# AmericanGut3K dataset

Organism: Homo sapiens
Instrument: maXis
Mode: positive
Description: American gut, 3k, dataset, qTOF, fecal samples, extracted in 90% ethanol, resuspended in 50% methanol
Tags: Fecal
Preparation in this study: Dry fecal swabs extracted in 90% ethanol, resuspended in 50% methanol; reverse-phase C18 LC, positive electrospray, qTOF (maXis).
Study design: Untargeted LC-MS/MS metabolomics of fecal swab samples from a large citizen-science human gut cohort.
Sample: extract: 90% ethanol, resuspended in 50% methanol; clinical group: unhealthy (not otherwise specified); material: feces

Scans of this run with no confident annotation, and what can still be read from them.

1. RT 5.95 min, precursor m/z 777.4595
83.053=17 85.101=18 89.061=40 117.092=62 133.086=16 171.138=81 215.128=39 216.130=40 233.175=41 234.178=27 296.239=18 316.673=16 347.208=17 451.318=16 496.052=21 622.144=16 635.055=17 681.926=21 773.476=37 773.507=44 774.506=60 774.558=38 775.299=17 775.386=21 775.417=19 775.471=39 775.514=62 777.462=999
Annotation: Ion formula probably C37H70NaO15+. Another ion of the same compound would help confirm this.

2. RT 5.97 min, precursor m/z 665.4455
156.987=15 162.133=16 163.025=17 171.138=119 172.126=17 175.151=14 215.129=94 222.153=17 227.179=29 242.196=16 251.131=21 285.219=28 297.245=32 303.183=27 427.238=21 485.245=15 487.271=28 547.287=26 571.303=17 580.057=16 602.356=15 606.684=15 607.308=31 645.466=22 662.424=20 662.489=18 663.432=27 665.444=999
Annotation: Ion formula probably C32H66NaO12+. Another ion of the same compound would help confirm this.

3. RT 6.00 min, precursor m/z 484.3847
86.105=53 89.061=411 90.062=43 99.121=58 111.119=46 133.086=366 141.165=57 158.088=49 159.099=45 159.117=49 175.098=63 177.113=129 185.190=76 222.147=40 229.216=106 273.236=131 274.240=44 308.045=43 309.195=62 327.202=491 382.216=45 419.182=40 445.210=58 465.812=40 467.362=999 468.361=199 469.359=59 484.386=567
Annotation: Ion formula probably C24H54NO8+. This scan alone may not settle the call.

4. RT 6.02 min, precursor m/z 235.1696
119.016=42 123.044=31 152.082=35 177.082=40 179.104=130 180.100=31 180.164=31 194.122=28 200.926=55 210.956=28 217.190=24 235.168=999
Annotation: Composition C15H23O2+; not identified further. This scan alone may not settle the call.

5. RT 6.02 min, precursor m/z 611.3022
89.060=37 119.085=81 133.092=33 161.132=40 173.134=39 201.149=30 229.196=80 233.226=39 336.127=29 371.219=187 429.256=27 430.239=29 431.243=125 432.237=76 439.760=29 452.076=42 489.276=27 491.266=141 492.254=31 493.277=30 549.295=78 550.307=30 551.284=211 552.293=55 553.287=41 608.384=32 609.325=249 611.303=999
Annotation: Ion formula probably C29H48NaO12+. This scan alone may not settle the call.
Peaks:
89.060 C4H9O2+
119.085 C9H11+
161.132 C12H17+
201.149 C11H21O3+
229.196 C17H25+
233.226 C17H29+
371.219 C21H32NaO4+
491.266 C27H39O8+
550.307 C28H47NaO9+•
611.303 precursor

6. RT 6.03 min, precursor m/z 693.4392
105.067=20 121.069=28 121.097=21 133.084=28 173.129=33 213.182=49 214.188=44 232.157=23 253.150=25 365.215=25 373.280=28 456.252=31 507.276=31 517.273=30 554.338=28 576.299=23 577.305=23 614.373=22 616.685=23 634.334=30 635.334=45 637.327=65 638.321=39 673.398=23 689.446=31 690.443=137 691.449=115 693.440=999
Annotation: Ion formula probably C30H65N2O15+. Another ion of the same compound would help confirm this.

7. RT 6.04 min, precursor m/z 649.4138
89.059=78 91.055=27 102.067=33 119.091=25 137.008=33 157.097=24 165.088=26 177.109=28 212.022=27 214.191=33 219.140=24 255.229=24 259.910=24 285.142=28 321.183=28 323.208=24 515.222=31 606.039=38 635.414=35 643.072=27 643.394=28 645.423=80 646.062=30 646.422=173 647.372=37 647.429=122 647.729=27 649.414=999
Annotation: Composition C31H62NaO12+; not identified further. Another ion of the same compound would help confirm this.

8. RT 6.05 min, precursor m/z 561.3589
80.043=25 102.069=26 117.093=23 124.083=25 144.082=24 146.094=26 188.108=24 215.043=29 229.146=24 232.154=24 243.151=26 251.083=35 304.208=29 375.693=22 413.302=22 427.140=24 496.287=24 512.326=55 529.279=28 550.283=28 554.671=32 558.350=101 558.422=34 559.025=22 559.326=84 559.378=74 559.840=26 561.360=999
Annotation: Ion formula probably C27H54NaO10+. Another ion of the same compound would help confirm this.
